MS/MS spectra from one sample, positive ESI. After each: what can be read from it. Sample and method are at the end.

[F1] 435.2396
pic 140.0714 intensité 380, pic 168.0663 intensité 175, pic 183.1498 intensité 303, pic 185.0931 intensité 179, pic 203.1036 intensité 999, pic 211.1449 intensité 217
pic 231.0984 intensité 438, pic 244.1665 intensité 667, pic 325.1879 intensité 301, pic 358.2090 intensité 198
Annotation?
Likely magnesium adduct ion: MgC15H38N3O8Na+. (p = 0.59). Elutes at 3.2 min.

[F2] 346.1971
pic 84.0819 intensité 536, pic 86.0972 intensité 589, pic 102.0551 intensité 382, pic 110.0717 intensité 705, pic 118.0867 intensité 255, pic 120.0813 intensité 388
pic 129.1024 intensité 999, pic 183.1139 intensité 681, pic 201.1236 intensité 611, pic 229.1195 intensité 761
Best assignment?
[M+H]+ of C15H27N3O6; a weak lead is Glu-Val-Val, CC(C)C(NC(=O)C(NC(=O)C(N)CCC(=O)O)C(C)C)C(=O)O or something close to it. (p = 0.51). Elutes at 3.2 min.
Candidates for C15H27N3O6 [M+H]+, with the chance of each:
37% Glu-Val-Val, CC(C)C(NC(=O)C(NC(=O)C(N)CCC(=O)O)C(C)C)C(=O)O
63% none of these
Assigned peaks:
84.0819 C5H10N+
86.0972 C5H12N+
102.0551 C4H8NO2+
110.0717 C5H8N3+
118.0867 C5H12NO2+
183.1139 C9H15N2O2+
201.1236 C9H17N2O3+
229.1195 C10H17N2O4+

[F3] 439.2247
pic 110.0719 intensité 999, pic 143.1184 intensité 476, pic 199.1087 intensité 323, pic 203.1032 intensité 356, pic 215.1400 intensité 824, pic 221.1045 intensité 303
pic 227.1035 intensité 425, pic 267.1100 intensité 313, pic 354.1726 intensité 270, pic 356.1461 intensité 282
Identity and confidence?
Not annotated. Elutes at 3.2 min.

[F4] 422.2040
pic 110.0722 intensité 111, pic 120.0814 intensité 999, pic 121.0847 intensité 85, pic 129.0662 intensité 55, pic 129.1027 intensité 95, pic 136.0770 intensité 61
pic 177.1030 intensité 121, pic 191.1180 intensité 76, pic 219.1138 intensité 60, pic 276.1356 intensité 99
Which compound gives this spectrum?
Fragments with one fitting formula: 136.0770 C8H10NO+, 129.0662 C5H9N2O2+. Elutes at 3.2 min.

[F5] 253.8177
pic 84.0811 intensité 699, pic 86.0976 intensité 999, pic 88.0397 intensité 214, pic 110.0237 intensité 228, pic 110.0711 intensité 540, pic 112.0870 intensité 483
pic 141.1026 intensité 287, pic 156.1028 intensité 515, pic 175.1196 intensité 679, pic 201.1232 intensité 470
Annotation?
Ion formula C3BrCl2KNO+; adduct and structure open. Much of the strong signal is not assigned to this ion. Elutes at 3.3 min.

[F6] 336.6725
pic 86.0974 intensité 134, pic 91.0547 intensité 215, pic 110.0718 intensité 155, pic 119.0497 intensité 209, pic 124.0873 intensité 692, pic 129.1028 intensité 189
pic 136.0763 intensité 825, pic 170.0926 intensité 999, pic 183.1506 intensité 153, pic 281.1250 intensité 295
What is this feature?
Fragments with one fitting formula: 91.0547 C7H7+, 86.0974 C5H12N+. Often a marker: 91.0547 (benzyl or tropylium); isomers are possible. Elutes at 3.3 min.

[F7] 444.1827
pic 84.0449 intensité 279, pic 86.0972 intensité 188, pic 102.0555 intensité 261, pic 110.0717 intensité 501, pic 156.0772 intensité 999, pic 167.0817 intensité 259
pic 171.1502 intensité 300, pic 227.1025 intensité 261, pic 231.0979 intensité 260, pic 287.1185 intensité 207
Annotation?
Tentative formulas, best first: C15H30N3O12+ (92% of fragment height). Fragments with one fitting formula: 102.0555 C4H8NO2+, 86.0972 C5H12N+, 84.0449 C4H6NO+. Often a marker: 86.0972 (leucine or isoleucine immonium), 84.0449 (glutamate or glutamine fragment); isomers are possible. Elutes at 3.3 min.

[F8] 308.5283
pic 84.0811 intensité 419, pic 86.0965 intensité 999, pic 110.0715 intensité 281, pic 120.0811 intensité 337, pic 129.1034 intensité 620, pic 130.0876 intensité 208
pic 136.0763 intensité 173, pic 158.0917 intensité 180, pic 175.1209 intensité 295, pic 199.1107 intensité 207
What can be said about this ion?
Fragments with one fitting formula: 86.0965 C5H12N+, 84.0811 C5H10N+. Often a marker: 86.0965 (leucine or isoleucine immonium), 84.0811 (lysine or pipecolate immonium); isomers are possible. Elutes at 3.3 min.

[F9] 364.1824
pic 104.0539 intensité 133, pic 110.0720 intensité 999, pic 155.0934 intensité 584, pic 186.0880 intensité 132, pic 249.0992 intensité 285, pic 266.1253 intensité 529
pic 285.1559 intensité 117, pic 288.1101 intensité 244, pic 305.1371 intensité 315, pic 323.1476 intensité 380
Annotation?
Unassigned. Elutes at 3.3 min.

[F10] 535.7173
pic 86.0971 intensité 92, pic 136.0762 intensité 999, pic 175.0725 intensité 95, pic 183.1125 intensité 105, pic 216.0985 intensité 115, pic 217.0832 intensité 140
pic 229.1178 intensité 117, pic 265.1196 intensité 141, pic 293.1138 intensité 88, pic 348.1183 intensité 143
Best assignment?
Fragments with one fitting formula: 86.0971 C5H12N+. Elutes at 3.3 min.

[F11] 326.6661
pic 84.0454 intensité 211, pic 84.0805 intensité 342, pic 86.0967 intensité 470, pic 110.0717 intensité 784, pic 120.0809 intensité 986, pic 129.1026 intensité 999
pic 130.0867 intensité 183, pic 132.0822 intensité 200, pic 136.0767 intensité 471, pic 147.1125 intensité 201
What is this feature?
Fragments with one fitting formula: 86.0967 C5H12N+, 84.0805 C5H10N+, 84.0454 C4H6NO+. Often a marker: 86.0967 (leucine or isoleucine immonium), 84.0805 (lysine or pipecolate immonium), 84.0454 (glutamate or glutamine fragment); isomers are possible. Elutes at 3.4 min.

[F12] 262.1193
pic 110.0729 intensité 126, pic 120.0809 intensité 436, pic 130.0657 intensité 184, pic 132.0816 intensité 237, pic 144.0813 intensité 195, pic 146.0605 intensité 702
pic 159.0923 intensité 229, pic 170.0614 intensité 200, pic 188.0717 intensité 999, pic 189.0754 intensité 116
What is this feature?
[M+H]+ of C13H15N3O3; probably Glycyl-tryptophan, NCC(=O)NC(Cc1c[nH]c2ccccc12)C(=O)O or a near isomer. (p = 0.70). Elutes at 3.4 min.
Candidates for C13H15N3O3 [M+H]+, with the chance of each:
70% Glycyl-tryptophan, NCC(=O)NC(Cc1c[nH]c2ccccc12)C(=O)O
30% none of these
Assigned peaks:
130.0657 C9H8N+
132.0816 C9H10N+
144.0813 C10H10N+
146.0605 C9H8NO+
159.0923 C10H11N2+
170.0614 C11H8NO+ loss of C2H8N2O2
188.0717 C11H10NO2+ loss of C2H6N2O

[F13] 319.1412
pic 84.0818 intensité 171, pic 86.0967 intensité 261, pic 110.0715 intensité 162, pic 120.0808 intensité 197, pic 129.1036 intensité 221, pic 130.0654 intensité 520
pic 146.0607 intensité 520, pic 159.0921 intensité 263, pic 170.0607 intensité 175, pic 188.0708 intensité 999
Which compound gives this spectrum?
[M+H]+ of C15H18N4O4; probably Asn-Trp, NC(=O)CC(N)C(=O)NC(Cc1c[nH]c2ccccc12)C(=O)O or a near isomer. (p = 0.72). Elutes at 3.4 min.
Candidates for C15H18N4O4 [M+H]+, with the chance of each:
72% Asn-Trp, NC(=O)CC(N)C(=O)NC(Cc1c[nH]c2ccccc12)C(=O)O
28% none of these
Assigned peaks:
84.0818 C5H10N+
86.0967 C5H12N+
110.0715 C5H8N3+
130.0654 C9H8N+
146.0607 C9H8NO+
159.0921 C10H11N2+
170.0607 C11H8NO+
188.0708 C11H10NO2+

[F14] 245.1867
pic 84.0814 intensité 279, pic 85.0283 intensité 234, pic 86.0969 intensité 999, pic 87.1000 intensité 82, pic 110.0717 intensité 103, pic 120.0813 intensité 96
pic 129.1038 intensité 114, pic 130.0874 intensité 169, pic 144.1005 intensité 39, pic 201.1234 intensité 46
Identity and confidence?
[M+H]+ of C12H24N2O3; a weak lead is Leucylleucine, CC(C)CC(N)C(=O)NC(CC(C)C)C(=O)O or something close to it. (p = 0.65). Elutes at 3.4 min.
Candidates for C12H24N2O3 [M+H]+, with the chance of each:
11% Leucylleucine, CC(C)CC(N)C(=O)NC(CC(C)C)C(=O)O
6% Isoleucylisoleucine, CCC(C)C(N)C(=O)NC(C(=O)O)C(C)CC
6% H-Leu-Ile-OH, CCC(C)C(NC(=O)C(N)CC(C)C)C(=O)O
3% H-Ile-Leu-OH, CCC(C)C(N)C(=O)NC(CC(C)C)C(=O)O
74% none of these
Assigned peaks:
84.0814 C5H10N+
85.0283 C4H5O2+
86.0969 C5H12N+
130.0874 C6H12NO2+
201.1234 C9H17N2O3+ loss of C3H8

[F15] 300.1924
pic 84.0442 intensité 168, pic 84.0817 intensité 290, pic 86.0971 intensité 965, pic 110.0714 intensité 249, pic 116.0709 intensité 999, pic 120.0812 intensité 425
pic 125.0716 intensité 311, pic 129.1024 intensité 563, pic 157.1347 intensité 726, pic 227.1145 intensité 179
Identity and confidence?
Ion formula probably C14H26N3O4+. (p = 0.52). Elutes at 3.4 min.
Candidates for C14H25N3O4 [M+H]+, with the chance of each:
21% Leu-Ala-Pro, CC(C)CC(N)C(=O)NC(C)C(=O)N1CCCC1C(=O)O
7% Ala-Ile-Pro, CCC(C)C(NC(=O)C(C)N)C(=O)N1CCCC1C(=O)O
7% Ala-Leu-Pro, CC(C)CC(NC(=O)C(C)N)C(=O)N1CCCC1C(=O)O
6% Ile-Ala-Pro, CCC(C)C(N)C(=O)NC(C)C(=O)N1CCCC1C(=O)O
59% none of these
Assigned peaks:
84.0442 C4H6NO+
84.0817 C5H10N+
86.0971 C5H12N+
110.0714 C5H8N3+
116.0709 C5H10NO2+
125.0716 C6H9N2O+
157.1347 C8H17N2O+

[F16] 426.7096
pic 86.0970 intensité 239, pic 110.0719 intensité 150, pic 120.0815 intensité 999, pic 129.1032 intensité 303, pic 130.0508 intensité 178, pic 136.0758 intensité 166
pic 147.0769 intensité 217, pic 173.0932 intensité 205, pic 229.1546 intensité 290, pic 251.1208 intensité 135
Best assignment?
Fragments with one fitting formula: 147.0769 C5H11N2O3+, 130.0508 C5H8NO3+, 86.0970 C5H12N+. Often a marker: 86.0970 (leucine or isoleucine immonium); isomers are possible. Elutes at 3.4 min.

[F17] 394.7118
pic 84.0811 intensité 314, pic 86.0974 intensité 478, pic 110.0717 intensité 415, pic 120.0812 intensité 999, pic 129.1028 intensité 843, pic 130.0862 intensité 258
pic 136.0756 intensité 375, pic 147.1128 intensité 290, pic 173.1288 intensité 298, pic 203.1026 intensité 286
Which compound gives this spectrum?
Fragments with one fitting formula: 147.1128 C6H15N2O2+, 86.0974 C5H12N+, 84.0811 C5H10N+. Often a marker: 86.0974 (leucine or isoleucine immonium), 84.0811 (lysine or pipecolate immonium); isomers are possible. Elutes at 3.4 min.

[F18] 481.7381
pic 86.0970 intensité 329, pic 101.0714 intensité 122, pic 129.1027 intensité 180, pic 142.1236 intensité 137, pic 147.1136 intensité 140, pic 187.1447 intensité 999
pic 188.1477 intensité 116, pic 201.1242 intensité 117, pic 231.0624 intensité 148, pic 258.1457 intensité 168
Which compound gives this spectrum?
Fragments with one fitting formula: 101.0714 C4H9N2O+, 86.0970 C5H12N+. Often a marker: 86.0970 (leucine or isoleucine immonium); isomers are possible. Elutes at 3.4 min.

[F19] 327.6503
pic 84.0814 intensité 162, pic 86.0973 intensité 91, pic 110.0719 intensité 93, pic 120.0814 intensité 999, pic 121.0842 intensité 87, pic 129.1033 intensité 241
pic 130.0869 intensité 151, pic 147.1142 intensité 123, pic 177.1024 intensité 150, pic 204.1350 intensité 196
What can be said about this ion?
Fragments with one fitting formula: 86.0973 C5H12N+, 84.0814 C5H10N+. Often a marker: 84.0814 (lysine or pipecolate immonium); isomers are possible. Elutes at 3.4 min.

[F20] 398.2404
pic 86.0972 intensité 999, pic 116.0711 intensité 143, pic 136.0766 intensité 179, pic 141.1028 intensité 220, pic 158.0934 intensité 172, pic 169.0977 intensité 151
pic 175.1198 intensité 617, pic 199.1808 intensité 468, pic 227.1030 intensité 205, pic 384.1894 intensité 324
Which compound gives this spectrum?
Fragments with one fitting formula: 116.0711 C5H10NO2+, 86.0972 C5H12N+. Often a marker: 86.0972 (leucine or isoleucine immonium); isomers are possible. Elutes at 3.4 min.

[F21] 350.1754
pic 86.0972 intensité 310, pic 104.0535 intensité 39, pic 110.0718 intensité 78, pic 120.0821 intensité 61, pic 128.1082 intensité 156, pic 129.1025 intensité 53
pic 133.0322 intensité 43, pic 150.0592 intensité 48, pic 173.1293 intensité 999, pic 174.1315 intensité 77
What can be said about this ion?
Ion C14H28N3O5S+, likely [M+H]+ of C14H27N3O5S; structure open. (p = 1.00). Elutes at 3.5 min.
Candidates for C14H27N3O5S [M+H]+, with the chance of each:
6% Ser-Leu-Met, CSCCC(NC(=O)C(CC(C)C)NC(=O)C(N)CO)C(=O)O
5% Ser-Ile-Met, CCC(C)C(NC(=O)C(N)CO)C(=O)NC(CCSC)C(=O)O
89% none of these
Assigned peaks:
86.0972 C5H12N+
110.0718 C5H8N3+
128.1082 C7H14NO+
133.0322 C5H9O2S+
150.0592 C5H12NO2S+
173.1293 C8H17N2O2+

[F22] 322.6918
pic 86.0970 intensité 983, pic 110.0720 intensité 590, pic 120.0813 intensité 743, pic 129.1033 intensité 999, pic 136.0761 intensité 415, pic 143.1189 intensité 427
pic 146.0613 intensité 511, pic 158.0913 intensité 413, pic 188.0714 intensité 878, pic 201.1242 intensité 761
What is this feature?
Fragments with one fitting formula: 86.0970 C5H12N+. Often a marker: 86.0970 (leucine or isoleucine immonium); isomers are possible. Elutes at 3.5 min.

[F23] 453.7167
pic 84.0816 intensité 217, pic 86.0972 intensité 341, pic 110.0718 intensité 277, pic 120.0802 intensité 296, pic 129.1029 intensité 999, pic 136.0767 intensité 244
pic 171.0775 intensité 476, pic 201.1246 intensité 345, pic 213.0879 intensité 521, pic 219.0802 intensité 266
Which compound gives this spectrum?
Fragments with one fitting formula: 136.0767 C8H10NO+, 86.0972 C5H12N+, 84.0816 C5H10N+. Often a marker: 136.0767 (tyrosine immonium), 86.0972 (leucine or isoleucine immonium), 84.0816 (lysine or pipecolate immonium); isomers are possible. Elutes at 3.5 min.

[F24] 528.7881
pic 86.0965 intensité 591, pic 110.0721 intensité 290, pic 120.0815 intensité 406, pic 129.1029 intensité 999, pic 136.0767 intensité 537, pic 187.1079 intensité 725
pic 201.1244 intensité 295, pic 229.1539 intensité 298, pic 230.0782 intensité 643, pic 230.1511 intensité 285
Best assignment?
Fragments with one fitting formula: 136.0767 C8H10NO+, 86.0965 C5H12N+. Often a marker: 136.0767 (tyrosine immonium), 86.0965 (leucine or isoleucine immonium); isomers are possible. Elutes at 3.5 min.

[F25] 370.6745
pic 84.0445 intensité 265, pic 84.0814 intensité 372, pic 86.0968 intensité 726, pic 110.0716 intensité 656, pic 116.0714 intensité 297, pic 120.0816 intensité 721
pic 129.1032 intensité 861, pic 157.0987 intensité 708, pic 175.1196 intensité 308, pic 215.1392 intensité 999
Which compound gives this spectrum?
Fragments with one fitting formula: 116.0714 C5H10NO2+, 86.0968 C5H12N+, 84.0814 C5H10N+, 84.0445 C4H6NO+. Often a marker: 86.0968 (leucine or isoleucine immonium), 84.0814 (lysine or pipecolate immonium), 84.0445 (glutamate or glutamine fragment); isomers are possible. Elutes at 3.5 min.

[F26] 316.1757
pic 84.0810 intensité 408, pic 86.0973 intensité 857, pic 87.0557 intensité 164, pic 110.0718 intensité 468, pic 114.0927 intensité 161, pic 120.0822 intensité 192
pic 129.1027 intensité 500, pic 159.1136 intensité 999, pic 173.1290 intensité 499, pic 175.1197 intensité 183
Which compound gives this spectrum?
Fragments with one fitting formula: 114.0927 C6H12NO+, 87.0557 C3H7N2O+, 86.0973 C5H12N+, 84.0810 C5H10N+. Often a marker: 86.0973 (leucine or isoleucine immonium), 84.0810 (lysine or pipecolate immonium); isomers are possible. Elutes at 3.5 min.

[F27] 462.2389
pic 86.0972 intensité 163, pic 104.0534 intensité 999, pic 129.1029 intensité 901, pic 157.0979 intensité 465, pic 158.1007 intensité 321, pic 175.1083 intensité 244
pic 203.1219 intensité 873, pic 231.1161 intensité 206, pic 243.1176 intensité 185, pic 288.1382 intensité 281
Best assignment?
Fragments with one fitting formula: 86.0972 C5H12N+. Often a marker: 86.0972 (leucine or isoleucine immonium); isomers are possible. Elutes at 3.5 min.

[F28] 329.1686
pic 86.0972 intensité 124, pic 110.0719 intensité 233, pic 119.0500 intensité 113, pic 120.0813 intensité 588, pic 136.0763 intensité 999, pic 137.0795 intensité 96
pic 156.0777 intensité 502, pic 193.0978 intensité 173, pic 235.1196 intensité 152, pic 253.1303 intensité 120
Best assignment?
Fragments with one fitting formula: 86.0972 C5H12N+. Elutes at 3.5 min.

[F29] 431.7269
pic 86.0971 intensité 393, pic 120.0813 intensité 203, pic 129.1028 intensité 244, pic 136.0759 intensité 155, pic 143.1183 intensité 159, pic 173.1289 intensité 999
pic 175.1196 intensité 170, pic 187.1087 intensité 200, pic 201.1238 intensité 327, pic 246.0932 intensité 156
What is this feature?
Fragments with one fitting formula: 86.0971 C5H12N+. Often a marker: 86.0971 (leucine or isoleucine immonium); isomers are possible. Elutes at 3.5 min.

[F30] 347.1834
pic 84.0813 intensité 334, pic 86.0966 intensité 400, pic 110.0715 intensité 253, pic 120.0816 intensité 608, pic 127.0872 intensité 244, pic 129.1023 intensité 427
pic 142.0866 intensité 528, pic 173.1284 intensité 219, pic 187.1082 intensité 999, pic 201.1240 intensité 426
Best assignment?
Fragments with one fitting formula: 86.0966 C5H12N+, 84.0813 C5H10N+. Often a marker: 86.0966 (leucine or isoleucine immonium), 84.0813 (lysine or pipecolate immonium); isomers are possible. Elutes at 3.5 min.

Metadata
Species: Kyphosus
Acquired on: maXis
Study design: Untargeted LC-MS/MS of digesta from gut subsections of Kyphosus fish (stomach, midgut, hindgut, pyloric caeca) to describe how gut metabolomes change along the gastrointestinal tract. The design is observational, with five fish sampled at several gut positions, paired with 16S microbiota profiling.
Sample metadata: gut section: pyloric caeca; material: gut digesta; method: polar C18, ESI positive, DDA, maXis HD; extract: 50% MeOH/H2O
Dataset: Fishgut Samples from Kona June 2019
Repository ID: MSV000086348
